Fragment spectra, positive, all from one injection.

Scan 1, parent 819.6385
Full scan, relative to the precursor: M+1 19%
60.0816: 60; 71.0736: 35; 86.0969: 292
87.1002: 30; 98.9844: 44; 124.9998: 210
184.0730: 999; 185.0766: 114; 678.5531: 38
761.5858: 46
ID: Small ions: 86.0969 C5H12N+, 60.0816 C3H10N+. No confident formula. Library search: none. Eluted at 538 s. CE 40.

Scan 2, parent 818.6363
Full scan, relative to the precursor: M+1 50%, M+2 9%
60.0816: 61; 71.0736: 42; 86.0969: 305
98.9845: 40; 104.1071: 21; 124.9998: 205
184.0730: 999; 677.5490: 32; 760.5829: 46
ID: Small ions: 86.0969 C5H12N+, 60.0816 C3H10N+. No confident formula. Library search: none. Eluted at 538 s. CE 40.

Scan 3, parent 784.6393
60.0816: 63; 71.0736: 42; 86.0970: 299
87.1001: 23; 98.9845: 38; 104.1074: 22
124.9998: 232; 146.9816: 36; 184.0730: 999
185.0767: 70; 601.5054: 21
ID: Likely the lipid SM 40:3;O2 (C45H87N2O6P, [M+H]+). What was isolated is the M+1 isotope of that ion. The spectrum may be mixed. Eluted at 536 s. CE 40.

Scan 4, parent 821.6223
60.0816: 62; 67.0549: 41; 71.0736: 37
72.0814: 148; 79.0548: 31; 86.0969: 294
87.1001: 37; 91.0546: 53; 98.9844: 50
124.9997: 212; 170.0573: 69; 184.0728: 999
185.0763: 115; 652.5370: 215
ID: Likely the lipid PC O-40:6 (C48H86NO7P, [M+H]+). What was isolated is the M+1 isotope of that ion. The spectrum may be mixed. Eluted at 539 s. CE 40.

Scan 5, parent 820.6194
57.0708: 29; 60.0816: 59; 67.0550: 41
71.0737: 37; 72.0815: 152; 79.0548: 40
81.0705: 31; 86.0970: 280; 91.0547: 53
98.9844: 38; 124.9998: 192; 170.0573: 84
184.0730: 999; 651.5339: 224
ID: Likely the lipid PC O-40:6 (C48H86NO7P, [M+H]+). The spectrum may be mixed. Eluted at 538 s. CE 40.
Assigned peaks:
60.0816: C3H10N+
67.0550: C5H7+
72.0815: C4H10N+
86.0970: C5H12N+
91.0547: C7H7+
124.9998: C2H6O4P+
170.0573: C4H13NO4P+
184.0730: C5H15NO4P+

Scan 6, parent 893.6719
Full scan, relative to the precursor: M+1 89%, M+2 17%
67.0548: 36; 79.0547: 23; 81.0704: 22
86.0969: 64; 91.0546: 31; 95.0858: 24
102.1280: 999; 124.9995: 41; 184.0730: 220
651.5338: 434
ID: Best ion formula, uncertain: C51H94N2O8P+. Eluted at 539 s. CE 40.
Assigned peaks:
86.0969: C5H12N+
102.1280: C6H16N+
184.0730: C5H15NO4P+

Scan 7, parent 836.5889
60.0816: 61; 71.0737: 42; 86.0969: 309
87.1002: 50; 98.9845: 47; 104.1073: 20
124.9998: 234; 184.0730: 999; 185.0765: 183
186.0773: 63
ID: Small ions: 86.0969 C5H12N+, 60.0816 C3H10N+. No confident formula. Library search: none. The spectrum may be mixed. Eluted at 540 s. CE 40.

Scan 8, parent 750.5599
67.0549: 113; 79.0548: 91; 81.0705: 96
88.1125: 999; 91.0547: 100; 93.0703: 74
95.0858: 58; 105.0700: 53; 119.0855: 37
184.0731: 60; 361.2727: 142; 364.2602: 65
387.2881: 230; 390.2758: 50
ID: Small ions: 105.0700 C8H9+, 95.0858 C7H11+, 93.0703 C7H9+, 91.0547 C7H7+, 88.1125 C5H14N+, 81.0705 C6H9+, 79.0548 C6H7+, 67.0549 C5H7+. No confident formula. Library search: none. The spectrum may be mixed. Eluted at 535 s. CE 40.

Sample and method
Organism: Mus musculus
Acquired on: Thermo Q Exactive Plus Orbitrap
Run details: material: heart; genotype: Fgf21 floxed control (wild type); treatment: sham surgery (control); time: 2 weeks post-surgery; method: positive ion mode, reversed phase C18
Title: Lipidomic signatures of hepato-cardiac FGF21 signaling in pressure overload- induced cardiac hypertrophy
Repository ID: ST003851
